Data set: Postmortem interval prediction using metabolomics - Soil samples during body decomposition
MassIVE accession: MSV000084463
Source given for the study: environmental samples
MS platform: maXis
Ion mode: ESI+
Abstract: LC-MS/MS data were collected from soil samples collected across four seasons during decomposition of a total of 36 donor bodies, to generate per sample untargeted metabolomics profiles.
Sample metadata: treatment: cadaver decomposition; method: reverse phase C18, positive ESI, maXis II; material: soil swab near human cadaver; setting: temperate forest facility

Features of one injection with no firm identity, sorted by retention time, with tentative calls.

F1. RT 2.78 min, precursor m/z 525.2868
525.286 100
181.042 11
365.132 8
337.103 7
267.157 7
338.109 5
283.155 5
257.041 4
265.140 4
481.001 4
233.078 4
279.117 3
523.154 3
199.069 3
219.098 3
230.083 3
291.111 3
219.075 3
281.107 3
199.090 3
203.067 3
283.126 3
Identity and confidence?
Best ion formula, uncertain: C22H46NaO12+. Another ion of the same compound would help confirm this.

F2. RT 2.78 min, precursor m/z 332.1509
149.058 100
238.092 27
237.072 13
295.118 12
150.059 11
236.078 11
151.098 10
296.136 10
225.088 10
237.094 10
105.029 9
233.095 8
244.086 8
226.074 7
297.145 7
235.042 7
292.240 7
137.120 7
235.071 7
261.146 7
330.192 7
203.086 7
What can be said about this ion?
Best ion formula, uncertain: C18H22NO5+. This scan alone may not settle the call. Confidence 0.87.

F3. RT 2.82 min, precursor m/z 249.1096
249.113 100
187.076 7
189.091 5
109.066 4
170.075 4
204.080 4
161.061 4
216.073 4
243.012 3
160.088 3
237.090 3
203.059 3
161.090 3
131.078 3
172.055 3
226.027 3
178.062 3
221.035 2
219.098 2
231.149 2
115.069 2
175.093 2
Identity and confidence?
Neutral losses: CH2O to 219.098, C2H4O2 to 189.091. Best ion formula, uncertain: C14H17O4+. This scan alone may not settle the call.

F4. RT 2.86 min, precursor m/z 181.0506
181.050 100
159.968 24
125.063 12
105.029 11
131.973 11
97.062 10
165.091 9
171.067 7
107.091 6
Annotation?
Best ion formula, uncertain: C9H9O4+. This scan alone may not settle the call.

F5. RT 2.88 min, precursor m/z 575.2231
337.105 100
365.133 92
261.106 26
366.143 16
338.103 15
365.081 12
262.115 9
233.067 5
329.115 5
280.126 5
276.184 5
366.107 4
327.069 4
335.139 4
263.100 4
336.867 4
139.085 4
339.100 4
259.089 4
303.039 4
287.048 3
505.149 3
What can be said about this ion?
Likely formula C31H36O9 ([M+Na]+, ion C31H36NaO9+). Confidence 0.76.

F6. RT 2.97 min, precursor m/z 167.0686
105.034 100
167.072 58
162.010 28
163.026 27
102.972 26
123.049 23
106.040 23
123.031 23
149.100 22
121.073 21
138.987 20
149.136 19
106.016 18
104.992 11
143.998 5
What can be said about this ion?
The ion is C9H11O3+. This scan alone may not settle the call. Some main peaks are unassigned, so the spectrum may be mixed.

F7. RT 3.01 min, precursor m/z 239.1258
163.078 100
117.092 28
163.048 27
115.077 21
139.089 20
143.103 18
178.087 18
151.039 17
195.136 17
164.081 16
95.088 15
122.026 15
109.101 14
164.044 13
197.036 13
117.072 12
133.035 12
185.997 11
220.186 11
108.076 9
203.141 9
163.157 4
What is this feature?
Neutral losses: CO2 to 195.136. The ion is C13H19O4+. This scan alone may not settle the call. Some main peaks are unassigned, so the spectrum may be mixed.

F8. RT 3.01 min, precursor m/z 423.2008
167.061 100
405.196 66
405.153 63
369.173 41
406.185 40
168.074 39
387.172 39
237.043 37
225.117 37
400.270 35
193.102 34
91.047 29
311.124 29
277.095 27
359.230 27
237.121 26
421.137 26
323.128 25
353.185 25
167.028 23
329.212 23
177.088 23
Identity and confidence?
Neutral losses: 3 H2O to 369.173. The ion is C22H31O8+. This scan alone may not settle the call. Some main peaks are unassigned, so the spectrum may be mixed.
